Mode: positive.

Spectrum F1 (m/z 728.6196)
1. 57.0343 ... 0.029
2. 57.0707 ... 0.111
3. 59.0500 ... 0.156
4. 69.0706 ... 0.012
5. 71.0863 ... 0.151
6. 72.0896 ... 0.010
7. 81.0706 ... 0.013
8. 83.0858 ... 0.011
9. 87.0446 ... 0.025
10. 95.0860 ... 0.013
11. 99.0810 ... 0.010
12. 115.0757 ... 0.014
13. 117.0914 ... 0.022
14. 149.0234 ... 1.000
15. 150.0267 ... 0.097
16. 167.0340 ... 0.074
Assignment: Small ions: 71.0863 C5H11+, 59.0500 C3H7O+, 57.0707 C4H9+. Observed at 46.1 min.

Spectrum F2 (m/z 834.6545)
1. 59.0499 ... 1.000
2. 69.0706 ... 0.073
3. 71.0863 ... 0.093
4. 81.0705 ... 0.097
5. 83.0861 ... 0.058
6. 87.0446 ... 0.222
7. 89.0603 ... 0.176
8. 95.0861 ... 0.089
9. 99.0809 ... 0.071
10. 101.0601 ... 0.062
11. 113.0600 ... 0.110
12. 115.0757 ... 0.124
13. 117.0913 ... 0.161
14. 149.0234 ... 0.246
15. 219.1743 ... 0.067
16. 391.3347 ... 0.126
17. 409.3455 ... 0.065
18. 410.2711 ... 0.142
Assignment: Small ions: 89.0603 C4H9O2+, 87.0446 C4H7O2+, 83.0861 C6H11+, 81.0705 C6H9+, 71.0863 C5H11+, 69.0706 C5H9+, 59.0499 C3H7O+. Observed at 46.2 min.

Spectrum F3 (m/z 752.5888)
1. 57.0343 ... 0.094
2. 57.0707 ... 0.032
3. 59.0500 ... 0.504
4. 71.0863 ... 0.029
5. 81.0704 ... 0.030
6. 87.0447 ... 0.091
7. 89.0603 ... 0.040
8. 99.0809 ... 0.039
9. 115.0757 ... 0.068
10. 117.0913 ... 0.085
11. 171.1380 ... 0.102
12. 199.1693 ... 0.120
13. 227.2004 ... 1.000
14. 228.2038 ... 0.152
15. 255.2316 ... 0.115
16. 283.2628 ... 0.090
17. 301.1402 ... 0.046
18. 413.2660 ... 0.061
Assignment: [M+NH4]+ of C40H78O11; a weak lead is CCCCCCCCCCCC(=O)OCCOCCOCCOCCOCCOCCOCCOCCOC(=O)CCCCCCCCCCC or something close to it. (p = 0.63). Observed at 46.2 min.
Assigned peaks: m/z 57.0343 C3H5O+; m/z 59.0500 C3H7O+; m/z 87.0447 C4H7O2+; m/z 115.0757 C6H11O2+; m/z 117.0913 C6H13O2+; m/z 171.1380 C10H19O2+; m/z 199.1693 C12H23O2+; m/z 227.2004 C14H27O2+; m/z 255.2316 C16H31O2+; m/z 283.2628 C18H35O2+; m/z 413.2660 C26H37O4+
Candidates for C40H78O11 [M+NH4]+, with the chance of each: CCCCCCCCCCCC(=O)OCCOCCOCCOCCOCCOCCOCCOCCOC(=O)CCCCCCCCCCC (63%); something else (37%)

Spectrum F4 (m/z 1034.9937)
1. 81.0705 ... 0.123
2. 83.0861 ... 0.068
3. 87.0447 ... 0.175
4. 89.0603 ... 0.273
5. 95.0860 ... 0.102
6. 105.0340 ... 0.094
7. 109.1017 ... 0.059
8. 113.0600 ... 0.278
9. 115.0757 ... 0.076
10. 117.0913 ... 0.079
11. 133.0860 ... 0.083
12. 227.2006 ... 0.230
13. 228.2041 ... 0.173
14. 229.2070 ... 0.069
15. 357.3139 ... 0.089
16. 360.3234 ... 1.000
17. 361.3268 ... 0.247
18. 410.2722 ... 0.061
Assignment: Small ions: 89.0603 C4H9O2+, 87.0447 C4H7O2+, 83.0861 C6H11+, 81.0705 C6H9+. Observed at 46.2 min.

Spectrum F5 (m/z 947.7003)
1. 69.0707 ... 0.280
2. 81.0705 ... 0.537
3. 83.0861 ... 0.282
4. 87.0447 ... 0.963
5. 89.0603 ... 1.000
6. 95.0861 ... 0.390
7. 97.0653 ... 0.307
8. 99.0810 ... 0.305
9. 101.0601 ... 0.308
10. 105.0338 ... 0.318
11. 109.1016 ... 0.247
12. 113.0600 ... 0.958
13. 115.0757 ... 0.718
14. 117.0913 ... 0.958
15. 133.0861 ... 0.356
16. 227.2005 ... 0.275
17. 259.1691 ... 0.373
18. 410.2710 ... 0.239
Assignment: Small ions: 89.0603 C4H9O2+, 87.0447 C4H7O2+, 83.0861 C6H11+, 81.0705 C6H9+, 69.0707 C5H9+. Observed at 46.2 min.

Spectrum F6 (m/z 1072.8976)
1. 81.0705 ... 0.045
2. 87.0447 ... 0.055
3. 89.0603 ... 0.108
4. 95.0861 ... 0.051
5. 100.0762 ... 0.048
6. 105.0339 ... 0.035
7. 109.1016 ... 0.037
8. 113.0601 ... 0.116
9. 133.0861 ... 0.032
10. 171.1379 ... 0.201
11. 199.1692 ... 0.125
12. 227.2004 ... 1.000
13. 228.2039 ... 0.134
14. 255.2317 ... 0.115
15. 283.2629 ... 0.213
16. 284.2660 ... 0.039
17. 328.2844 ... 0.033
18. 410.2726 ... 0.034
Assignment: Small ions: 89.0603 C4H9O2+, 87.0447 C4H7O2+. Observed at 46.2 min.

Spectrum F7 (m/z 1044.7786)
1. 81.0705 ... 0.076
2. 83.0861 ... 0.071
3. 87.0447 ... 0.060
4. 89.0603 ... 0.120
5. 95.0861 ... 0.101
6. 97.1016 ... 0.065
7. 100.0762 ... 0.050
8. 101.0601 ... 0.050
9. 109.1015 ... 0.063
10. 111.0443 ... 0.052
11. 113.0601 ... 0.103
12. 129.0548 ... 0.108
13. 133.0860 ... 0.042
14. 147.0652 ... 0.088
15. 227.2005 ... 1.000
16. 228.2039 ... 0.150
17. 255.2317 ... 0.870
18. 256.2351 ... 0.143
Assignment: Small ions: 97.1016 C7H13+, 89.0603 C4H9O2+, 87.0447 C4H7O2+, 83.0861 C6H11+, 81.0705 C6H9+. Observed at 46.2 min.

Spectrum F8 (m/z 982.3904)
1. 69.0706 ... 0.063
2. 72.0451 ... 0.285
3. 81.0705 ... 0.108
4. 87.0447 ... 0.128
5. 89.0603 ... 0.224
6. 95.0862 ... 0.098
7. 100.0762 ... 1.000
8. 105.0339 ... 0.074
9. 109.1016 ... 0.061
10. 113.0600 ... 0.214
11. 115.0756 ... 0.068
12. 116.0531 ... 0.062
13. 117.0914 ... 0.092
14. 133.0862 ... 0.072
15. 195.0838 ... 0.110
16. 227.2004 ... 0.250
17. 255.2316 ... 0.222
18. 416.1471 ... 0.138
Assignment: Small ions: 95.0862 C7H11+, 89.0603 C4H9O2+, 87.0447 C4H7O2+, 81.0705 C6H9+, 72.0451 C3H6NO+, 69.0706 C5H9+. Observed at 46.2 min.

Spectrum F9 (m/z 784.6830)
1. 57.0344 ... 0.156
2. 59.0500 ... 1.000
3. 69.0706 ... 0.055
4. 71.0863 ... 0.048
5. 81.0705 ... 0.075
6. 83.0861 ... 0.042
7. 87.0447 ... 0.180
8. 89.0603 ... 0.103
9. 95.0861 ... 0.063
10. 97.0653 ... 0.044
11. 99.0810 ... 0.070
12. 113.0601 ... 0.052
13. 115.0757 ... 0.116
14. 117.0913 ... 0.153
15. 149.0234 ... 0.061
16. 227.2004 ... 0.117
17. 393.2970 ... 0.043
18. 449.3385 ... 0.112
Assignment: Small ions: 89.0603 C4H9O2+, 87.0447 C4H7O2+, 81.0705 C6H9+, 69.0706 C5H9+, 59.0500 C3H7O+, 57.0344 C3H5O+. Observed at 46.2 min.

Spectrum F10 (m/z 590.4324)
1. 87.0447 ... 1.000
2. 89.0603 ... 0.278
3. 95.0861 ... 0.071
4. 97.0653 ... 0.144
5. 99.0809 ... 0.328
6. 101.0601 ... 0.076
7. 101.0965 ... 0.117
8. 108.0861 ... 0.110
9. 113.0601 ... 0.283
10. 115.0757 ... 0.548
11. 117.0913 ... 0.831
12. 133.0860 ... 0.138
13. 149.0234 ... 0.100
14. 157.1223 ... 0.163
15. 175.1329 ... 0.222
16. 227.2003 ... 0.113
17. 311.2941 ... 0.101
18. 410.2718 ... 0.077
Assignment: Small ions: 89.0603 C4H9O2+, 87.0447 C4H7O2+. Observed at 46.2 min.

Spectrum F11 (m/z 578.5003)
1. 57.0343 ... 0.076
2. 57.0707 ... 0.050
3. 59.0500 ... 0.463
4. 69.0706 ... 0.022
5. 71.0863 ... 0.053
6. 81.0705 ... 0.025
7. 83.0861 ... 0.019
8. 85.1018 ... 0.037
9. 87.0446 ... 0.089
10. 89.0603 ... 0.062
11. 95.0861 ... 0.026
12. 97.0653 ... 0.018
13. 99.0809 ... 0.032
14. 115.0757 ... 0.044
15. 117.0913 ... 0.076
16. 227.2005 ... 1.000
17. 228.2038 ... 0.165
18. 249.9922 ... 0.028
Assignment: Small ions: 89.0603 C4H9O2+, 87.0446 C4H7O2+, 71.0863 C5H11+, 59.0500 C3H7O+, 57.0343 C3H5O+. Tentative formulas, best first: C32H68NO7+ 0.47. Observed at 46.3 min.

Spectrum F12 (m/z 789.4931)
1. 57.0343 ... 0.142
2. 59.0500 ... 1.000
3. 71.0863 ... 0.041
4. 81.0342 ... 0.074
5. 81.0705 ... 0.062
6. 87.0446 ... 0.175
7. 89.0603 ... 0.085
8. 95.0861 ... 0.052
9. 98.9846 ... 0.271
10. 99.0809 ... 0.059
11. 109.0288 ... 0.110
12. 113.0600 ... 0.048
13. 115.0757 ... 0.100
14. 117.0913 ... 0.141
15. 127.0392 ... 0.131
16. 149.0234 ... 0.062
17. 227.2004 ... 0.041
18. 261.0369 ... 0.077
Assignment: Small ions: 89.0603 C4H9O2+, 87.0446 C4H7O2+, 81.0705 C6H9+, 59.0500 C3H7O+, 57.0343 C3H5O+. Observed at 46.3 min.

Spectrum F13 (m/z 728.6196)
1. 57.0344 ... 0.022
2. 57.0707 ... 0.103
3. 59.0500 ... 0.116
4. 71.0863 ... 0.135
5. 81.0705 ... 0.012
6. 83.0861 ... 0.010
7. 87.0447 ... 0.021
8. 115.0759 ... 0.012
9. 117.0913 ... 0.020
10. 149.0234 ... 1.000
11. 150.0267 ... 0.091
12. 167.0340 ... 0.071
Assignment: Small ions: 71.0863 C5H11+, 59.0500 C3H7O+, 57.0707 C4H9+. Observed at 46.3 min.

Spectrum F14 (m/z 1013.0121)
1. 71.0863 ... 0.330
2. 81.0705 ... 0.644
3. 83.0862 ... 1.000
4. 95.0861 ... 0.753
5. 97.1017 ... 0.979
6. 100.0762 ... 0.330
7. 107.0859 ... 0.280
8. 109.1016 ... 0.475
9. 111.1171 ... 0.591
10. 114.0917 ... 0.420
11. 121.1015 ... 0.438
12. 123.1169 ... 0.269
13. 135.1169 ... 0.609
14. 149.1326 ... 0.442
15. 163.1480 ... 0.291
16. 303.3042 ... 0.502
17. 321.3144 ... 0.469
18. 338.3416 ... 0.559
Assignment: Small ions: 111.1171 C8H15+, 97.1017 C7H13+, 83.0862 C6H11+, 81.0705 C6H9+, 71.0863 C5H11+. Observed at 46.3 min.

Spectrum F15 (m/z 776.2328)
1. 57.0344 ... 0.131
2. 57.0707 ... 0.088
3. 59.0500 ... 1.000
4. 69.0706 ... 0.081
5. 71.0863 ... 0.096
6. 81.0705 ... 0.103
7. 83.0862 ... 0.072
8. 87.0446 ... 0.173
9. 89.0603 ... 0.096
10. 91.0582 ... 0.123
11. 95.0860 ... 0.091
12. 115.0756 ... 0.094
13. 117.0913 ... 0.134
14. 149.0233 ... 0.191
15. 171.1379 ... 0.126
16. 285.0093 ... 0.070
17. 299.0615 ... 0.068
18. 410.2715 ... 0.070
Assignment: Small ions: 89.0603 C4H9O2+, 87.0446 C4H7O2+, 83.0862 C6H11+, 81.0705 C6H9+, 71.0863 C5H11+, 69.0706 C5H9+, 59.0500 C3H7O+, 57.0707 C4H9+, 57.0344 C3H5O+. Observed at 46.3 min.

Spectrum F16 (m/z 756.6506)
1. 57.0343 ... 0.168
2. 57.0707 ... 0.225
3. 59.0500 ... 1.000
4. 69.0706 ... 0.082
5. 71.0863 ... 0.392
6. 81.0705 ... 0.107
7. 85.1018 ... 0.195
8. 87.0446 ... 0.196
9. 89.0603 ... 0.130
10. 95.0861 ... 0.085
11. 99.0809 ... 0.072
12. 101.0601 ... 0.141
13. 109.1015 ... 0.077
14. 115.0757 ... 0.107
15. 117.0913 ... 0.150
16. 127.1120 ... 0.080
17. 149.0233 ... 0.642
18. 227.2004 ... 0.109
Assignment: Small ions: 89.0603 C4H9O2+, 87.0446 C4H7O2+, 85.1018 C6H13+, 81.0705 C6H9+, 71.0863 C5H11+, 69.0706 C5H9+, 59.0500 C3H7O+, 57.0707 C4H9+, 57.0343 C3H5O+. Observed at 46.4 min.

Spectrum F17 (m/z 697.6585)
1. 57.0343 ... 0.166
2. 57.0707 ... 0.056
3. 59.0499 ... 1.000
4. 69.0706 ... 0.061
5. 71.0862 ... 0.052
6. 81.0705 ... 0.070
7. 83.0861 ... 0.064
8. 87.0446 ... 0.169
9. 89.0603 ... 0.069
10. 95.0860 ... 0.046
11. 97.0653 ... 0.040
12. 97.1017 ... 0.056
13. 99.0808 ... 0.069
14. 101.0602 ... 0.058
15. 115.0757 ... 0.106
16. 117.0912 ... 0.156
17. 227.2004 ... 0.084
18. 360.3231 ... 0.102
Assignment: Small ions: 97.1017 C7H13+, 89.0603 C4H9O2+, 87.0446 C4H7O2+, 83.0861 C6H11+, 81.0705 C6H9+, 71.0862 C5H11+, 69.0706 C5H9+, 59.0499 C3H7O+, 57.0707 C4H9+, 57.0343 C3H5O+. Tentative formulas, best first: C46H85N2O2+ 0.18. Observed at 46.4 min.

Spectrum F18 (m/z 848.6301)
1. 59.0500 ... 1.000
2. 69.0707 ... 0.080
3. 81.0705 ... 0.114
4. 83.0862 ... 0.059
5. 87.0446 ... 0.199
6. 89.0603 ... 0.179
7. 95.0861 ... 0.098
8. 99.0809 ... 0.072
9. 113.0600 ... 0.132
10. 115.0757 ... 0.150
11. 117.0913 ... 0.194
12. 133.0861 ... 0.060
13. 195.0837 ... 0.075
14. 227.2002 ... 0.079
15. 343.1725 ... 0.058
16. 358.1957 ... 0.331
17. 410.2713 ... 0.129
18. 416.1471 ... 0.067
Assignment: Ion C42H90NO15+, likely [M+NH4]+ of C42H86O15; structure open. (p = 0.71). Observed at 46.4 min.
Assigned peaks: m/z 59.0500 C3H7O+; m/z 69.0707 C5H9+; m/z 81.0705 C6H9+; m/z 83.0862 C6H11+; m/z 87.0446 C4H7O2+; m/z 89.0603 C4H9O2+; m/z 95.0861 C7H11+; m/z 99.0809 C6H11O+; m/z 113.0600 C6H9O2+; m/z 115.0757 C6H11O2+; m/z 117.0913 C6H13O2+; m/z 227.2002 C14H27O2+; m/z 343.1725 C24H23O2+; m/z 410.2713 C26H36NO3+
Candidates for C42H86O15 [M+NH4]+, with the chance of each: CC(O)COC(C)COC(C)COC(C)COC(C)COC(C)COC(C)COC(C)COC(C)COC(C)COC(C)COC(C)COC(C)COC(C)CO (12%); something else (88%)

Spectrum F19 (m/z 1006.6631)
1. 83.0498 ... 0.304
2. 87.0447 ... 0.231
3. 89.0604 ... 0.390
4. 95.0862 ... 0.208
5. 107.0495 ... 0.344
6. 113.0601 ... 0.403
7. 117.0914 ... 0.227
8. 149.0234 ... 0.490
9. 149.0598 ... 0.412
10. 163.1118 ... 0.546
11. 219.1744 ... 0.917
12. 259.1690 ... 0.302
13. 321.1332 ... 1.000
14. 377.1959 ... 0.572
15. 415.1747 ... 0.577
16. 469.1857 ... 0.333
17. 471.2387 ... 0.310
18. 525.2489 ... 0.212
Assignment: Small ions: 89.0604 C4H9O2+, 87.0447 C4H7O2+. Observed at 46.4 min.

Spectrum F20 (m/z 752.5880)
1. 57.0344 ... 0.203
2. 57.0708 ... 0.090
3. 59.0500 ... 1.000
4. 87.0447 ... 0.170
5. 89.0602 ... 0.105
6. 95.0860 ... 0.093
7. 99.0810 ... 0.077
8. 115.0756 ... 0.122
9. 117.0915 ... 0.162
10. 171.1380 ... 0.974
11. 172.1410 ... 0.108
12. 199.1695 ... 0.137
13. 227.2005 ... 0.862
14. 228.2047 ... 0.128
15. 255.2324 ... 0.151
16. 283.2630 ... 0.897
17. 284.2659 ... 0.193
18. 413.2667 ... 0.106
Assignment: Best ion formula, uncertain: C40H82NO11+. (p = 0.65). Observed at 46.4 min.
Assigned peaks: m/z 57.0344 C3H5O+; m/z 57.0708 C4H9+; m/z 59.0500 C3H7O+; m/z 87.0447 C4H7O2+; m/z 95.0860 C7H11+; m/z 99.0810 C6H11O+; m/z 115.0756 C6H11O2+; m/z 117.0915 C6H13O2+; m/z 171.1380 C10H19O2+; m/z 199.1695 C12H23O2+; m/z 227.2005 C14H27O2+; m/z 255.2324 C16H31O2+; m/z 283.2630 C18H35O2+; m/z 413.2667 C26H37O4+

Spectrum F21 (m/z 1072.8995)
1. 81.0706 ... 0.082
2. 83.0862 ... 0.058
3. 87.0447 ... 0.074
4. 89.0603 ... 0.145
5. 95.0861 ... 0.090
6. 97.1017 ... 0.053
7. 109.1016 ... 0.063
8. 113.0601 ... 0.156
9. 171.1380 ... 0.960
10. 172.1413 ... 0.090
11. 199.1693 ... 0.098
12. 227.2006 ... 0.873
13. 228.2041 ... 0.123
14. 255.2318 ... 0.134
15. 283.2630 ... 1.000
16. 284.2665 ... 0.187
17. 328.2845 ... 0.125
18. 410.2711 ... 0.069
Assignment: Small ions: 97.1017 C7H13+, 89.0603 C4H9O2+, 87.0447 C4H7O2+, 83.0862 C6H11+, 81.0706 C6H9+. Observed at 46.5 min.

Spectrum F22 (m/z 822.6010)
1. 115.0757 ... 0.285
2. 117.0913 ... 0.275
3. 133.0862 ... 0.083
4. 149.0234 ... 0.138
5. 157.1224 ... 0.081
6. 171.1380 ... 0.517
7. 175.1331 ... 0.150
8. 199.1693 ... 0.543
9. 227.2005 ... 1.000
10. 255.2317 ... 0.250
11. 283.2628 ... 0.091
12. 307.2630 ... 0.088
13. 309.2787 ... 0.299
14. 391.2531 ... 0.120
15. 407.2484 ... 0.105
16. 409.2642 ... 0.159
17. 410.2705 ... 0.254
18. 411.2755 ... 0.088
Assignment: Best ion formula, uncertain: C47H85NO8P+. (p = 0.51). Observed at 46.5 min.
Assigned peaks: m/z 115.0757 C6H11O2+; m/z 117.0913 C6H13O2+; m/z 157.1224 C9H17O2+; m/z 171.1380 C10H19O2+; m/z 175.1331 C9H19O3+; m/z 199.1693 C12H23O2+; m/z 227.2005 C14H27O2+; m/z 255.2317 C16H31O2+; m/z 283.2628 C18H35O2+; m/z 307.2630 C20H35O2+; m/z 309.2787 C20H37O2+

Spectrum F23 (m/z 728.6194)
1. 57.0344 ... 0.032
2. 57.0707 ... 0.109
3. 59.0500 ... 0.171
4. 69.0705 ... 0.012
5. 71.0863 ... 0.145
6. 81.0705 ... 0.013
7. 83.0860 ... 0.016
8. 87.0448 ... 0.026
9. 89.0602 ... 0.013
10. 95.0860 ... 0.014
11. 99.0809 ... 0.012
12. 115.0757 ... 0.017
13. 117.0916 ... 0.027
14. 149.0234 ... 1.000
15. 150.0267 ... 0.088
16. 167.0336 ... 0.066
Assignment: Small ions: 71.0863 C5H11+, 59.0500 C3H7O+, 57.0707 C4H9+. Observed at 46.5 min.

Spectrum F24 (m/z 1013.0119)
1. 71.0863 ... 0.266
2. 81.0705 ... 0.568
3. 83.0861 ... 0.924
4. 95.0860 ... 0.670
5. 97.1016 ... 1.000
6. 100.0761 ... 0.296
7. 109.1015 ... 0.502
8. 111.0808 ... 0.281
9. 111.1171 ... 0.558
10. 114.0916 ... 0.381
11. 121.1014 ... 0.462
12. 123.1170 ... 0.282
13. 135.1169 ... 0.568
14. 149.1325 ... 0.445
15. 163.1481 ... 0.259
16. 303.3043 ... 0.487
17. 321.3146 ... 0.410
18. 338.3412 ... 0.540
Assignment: Small ions: 111.1171 C8H15+, 97.1016 C7H13+, 83.0861 C6H11+, 71.0863 C5H11+. Observed at 46.5 min.

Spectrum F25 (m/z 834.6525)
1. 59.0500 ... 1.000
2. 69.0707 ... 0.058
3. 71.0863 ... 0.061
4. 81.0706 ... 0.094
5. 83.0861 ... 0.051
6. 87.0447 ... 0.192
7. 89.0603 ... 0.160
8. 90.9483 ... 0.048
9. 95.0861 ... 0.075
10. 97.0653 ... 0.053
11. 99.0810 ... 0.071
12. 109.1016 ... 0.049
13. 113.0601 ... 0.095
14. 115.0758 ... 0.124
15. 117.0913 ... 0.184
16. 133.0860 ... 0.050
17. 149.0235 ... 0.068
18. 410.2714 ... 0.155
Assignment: Small ions: 89.0603 C4H9O2+, 87.0447 C4H7O2+, 83.0861 C6H11+, 81.0706 C6H9+, 71.0863 C5H11+, 69.0707 C5H9+, 59.0500 C3H7O+. Observed at 46.5 min.

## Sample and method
Organism or sample type: Theonella swinhoei
Instrument: Q Exactive
Study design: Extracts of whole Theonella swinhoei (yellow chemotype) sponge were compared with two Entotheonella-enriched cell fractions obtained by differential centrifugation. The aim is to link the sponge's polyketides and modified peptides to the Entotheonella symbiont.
Strain: yellow chemotype
Project: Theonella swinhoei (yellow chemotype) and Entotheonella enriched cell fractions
